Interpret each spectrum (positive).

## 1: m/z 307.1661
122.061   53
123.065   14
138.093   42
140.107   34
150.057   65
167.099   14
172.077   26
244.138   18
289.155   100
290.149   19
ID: Mass differences fit H2O to 289.155. C16H23N2O4+; most likely C16H22N2O4 as [M+H]+. No structure assigned. RT 153 s.
Structure candidates for C16H22N2O4 [M+H]+, most likely first: COc1cc(CC(=O)NC2CC(O)C23CCOCC3)ccn1 0.14; other 0.86

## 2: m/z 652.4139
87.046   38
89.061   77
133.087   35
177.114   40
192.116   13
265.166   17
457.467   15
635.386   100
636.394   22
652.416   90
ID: Fragment formulas: 635.386 C28H59O15+, 89.061 C4H9O2+. Likely HO-PEG14-OH, OCCOCCOCCOCCOCCOCCOCCOCCOCCOCCOCCOCCOCCOCCO (C28H58O15, [M+NH4]+). Class: Organooxygen compounds. RT 131 s.
Structure candidates for C28H58O15 [M+NH4]+, most likely first: HO-PEG14-OH, OCCOCCOCCOCCOCCOCCOCCOCCOCCOCCOCCOCCOCCOCCO 0.83; other 0.17

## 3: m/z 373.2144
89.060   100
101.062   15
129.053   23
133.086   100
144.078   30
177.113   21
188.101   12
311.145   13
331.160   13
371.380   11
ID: By mass alone: 89.060 C4H9O2+. RT 143 s.

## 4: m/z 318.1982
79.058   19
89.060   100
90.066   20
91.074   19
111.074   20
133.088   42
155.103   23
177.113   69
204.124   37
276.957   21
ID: By mass alone: 89.060 C4H9O2+. RT 131 s.

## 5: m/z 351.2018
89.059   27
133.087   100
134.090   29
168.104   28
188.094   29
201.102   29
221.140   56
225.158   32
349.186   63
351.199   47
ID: Tentative composition C16H31O8+. RT 138 s.

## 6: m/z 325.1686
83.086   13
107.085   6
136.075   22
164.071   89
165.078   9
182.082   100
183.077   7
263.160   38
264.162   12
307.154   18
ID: By mass alone: 107.085 C8H11+, 83.086 C6H11+. RT 127 s.

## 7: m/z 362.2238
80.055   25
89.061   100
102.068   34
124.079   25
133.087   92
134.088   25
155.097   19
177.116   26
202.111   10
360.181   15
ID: By mass alone: 133.087 C6H13O3+, 89.061 C4H9O2+. RT 141 s.

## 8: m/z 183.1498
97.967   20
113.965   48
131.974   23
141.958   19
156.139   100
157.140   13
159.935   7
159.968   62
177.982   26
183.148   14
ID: Mass differences fit HCN to 156.139. C10H19N2O+; most likely C10H18N2O as [M+H]+. No structure assigned. Much of the strong signal is not assigned to this ion. RT 141 s.

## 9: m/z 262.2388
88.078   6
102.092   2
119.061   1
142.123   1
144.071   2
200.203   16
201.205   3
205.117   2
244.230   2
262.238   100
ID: Mass differences fit H2O to 244.230. Tentative composition C14H32NO3+. RT 153 s.

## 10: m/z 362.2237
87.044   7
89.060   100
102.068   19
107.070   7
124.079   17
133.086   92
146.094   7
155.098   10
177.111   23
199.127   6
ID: By mass alone: 107.070 C4H11O3+, 89.060 C4H9O2+, 87.044 C4H7O2+. RT 142 s.

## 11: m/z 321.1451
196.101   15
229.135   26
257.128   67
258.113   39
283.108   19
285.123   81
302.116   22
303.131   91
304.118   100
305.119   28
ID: Tentative composition C16H21N2O5+. RT 145 s.

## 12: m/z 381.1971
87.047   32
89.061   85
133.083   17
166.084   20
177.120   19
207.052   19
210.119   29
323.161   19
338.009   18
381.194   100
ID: By mass alone: 89.061 C4H9O2+. RT 142 s.

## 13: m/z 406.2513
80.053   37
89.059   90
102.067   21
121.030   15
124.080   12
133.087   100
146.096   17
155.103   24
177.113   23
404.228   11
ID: By mass alone: 89.059 C4H9O2+. RT 147 s.

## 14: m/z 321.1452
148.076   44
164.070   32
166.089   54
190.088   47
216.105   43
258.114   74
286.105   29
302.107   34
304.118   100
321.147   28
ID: Mass differences fit NH3 to 304.118. Composition C16H21N2O5+; not identified further. RT 153 s.

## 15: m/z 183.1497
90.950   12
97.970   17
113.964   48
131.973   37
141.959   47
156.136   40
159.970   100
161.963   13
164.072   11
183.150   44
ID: Composition C10H19N2O+; not identified further. A better scan would help confirm this. Much of the strong signal is not assigned to this ion. RT 123 s.

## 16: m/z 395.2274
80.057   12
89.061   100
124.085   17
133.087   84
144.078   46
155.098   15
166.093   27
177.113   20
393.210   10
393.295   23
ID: Tentative composition C18H35O9+. A better scan would help confirm this. RT 145 s.

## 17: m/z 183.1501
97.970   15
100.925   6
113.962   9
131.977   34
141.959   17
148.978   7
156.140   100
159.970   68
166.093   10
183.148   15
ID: Mass differences fit HCN to 156.140. C10H19N2O+; most likely C10H18N2O as [M+H]+. No structure assigned. Much of the strong signal is not assigned to this ion. RT 140 s.

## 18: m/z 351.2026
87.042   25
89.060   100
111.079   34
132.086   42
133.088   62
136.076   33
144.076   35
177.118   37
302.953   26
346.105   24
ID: Tentative composition C16H31O8+. A better scan would help confirm this. Much of the strong signal is not assigned to this ion. RT 139 s.

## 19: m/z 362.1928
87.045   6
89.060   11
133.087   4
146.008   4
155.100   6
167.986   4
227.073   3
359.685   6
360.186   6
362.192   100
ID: By mass alone: 133.087 C6H13O3+, 89.060 C4H9O2+, 87.045 C4H7O2+. RT 139 s.

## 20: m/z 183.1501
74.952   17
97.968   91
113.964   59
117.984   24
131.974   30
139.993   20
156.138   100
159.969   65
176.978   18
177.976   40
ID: Reads as inorganic or metal-containing ion. RT 134 s.

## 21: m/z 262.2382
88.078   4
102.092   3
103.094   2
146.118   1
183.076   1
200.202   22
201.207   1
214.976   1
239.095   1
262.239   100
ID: Likely 2-[2-(2-hydroxyethoxy)ethyl-octylamino]ethanol, CCCCCCCCN(CCO)CCOCCO (C14H31NO3, [M+H]+). A better scan would help confirm this. RT 155 s.
Structure candidates for C14H31NO3 [M+H]+, most likely first: 2-[2-(2-hydroxyethoxy)ethyl-octylamino]ethanol, CCCCCCCCN(CCO)CCOCCO 0.70; other 0.30

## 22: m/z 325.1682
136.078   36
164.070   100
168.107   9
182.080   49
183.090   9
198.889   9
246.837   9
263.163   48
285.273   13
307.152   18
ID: No confident match or formula. RT 126 s.

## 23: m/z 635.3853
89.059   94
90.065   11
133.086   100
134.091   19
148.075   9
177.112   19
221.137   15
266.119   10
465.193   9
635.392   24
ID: Composition C28H59O15+; not identified further. A better scan would help confirm this. RT 134 s.

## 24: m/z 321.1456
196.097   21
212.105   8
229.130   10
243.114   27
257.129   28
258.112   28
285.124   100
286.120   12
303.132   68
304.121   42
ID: Mass differences fit NH3 to 304.121, 2 H2O to 285.124, CH2O2 + H2O to 257.129. Tentative composition C16H21N2O5+. RT 143 s.

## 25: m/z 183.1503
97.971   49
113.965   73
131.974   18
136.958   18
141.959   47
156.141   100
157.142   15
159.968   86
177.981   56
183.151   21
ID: Mass differences fit HCN to 156.141. Composition C10H19N2O+; not identified further. A better scan would help confirm this. Much of the strong signal is not assigned to this ion. RT 119 s.

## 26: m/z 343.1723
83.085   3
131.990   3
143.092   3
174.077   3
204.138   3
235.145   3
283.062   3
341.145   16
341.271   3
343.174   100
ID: Tentative composition C15H28NaO7+. This ion alone may not settle the call. RT 155 s.

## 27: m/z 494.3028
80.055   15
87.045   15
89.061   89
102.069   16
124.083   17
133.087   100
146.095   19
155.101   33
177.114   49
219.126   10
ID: By mass alone: 133.087 C6H13O3+, 89.061 C4H9O2+, 87.045 C4H7O2+. RT 152 s.

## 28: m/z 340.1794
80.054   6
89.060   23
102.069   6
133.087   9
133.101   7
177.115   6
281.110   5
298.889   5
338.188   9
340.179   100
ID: By mass alone: 133.101 C10H13+, 133.087 C6H13O3+, 89.060 C4H9O2+. RT 133 s.

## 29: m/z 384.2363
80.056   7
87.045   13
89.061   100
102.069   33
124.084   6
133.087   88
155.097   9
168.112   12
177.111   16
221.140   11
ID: By mass alone: 133.087 C6H13O3+, 89.061 C4H9O2+, 87.045 C4H7O2+. RT 144 s.

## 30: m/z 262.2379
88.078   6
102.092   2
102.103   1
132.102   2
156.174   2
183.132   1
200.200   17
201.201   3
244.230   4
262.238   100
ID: Tentative composition C14H32NO3+. A better scan would help confirm this. RT 154 s.

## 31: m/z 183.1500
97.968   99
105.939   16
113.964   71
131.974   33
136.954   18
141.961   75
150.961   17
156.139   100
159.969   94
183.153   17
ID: Mass differences fit HCN to 156.139. C10H19N2O+; most likely C10H18N2O as [M+H]+. No structure assigned. Much of the strong signal is not assigned to this ion. RT 120 s.

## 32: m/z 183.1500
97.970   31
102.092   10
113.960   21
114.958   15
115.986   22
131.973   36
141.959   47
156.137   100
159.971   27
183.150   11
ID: Composition C10H19N2O+; not identified further. A better scan would help confirm this. Much of the strong signal is not assigned to this ion. RT 145 s.

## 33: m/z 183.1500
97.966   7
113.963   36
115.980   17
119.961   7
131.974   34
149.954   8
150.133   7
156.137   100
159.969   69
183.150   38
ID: Composition C10H19N2O+; not identified further. A better scan would help confirm this. Much of the strong signal is not assigned to this ion. RT 143 s.

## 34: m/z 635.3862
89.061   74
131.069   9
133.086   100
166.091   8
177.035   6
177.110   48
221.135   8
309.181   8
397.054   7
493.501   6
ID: Peaks explained: 221.135 C17H17+, 133.086 C6H13O3+, 89.061 C4H9O2+. Likely HO-PEG14-OH, OCCOCCOCCOCCOCCOCCOCCOCCOCCOCCOCCOCCOCCOCCO (C28H58O15, [M+H]+). RT 131 s.
Structure candidates for C28H58O15 [M+H]+, most likely first: HO-PEG14-OH, OCCOCCOCCOCCOCCOCCOCCOCCOCCOCCOCCOCCOCCOCCO 0.83; COC(COCCO)COCC(COCC(COCC(COCC(COCC(COCCO)OC)OC)OC)OC)OC 0.04; other 0.13

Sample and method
Species: Homo sapiens
Mass spectrometer: maXis
Study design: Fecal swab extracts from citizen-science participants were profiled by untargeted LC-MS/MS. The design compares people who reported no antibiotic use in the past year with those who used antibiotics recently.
This injection: method: RP C18 LC-MS/MS positive, maXis qTOF; extract: 90% ethanol; material: feces (swab extract)
Dataset: AMG 500 antibiotics 09222016
Tags: Fecal, American Gut, antibiotic
Repository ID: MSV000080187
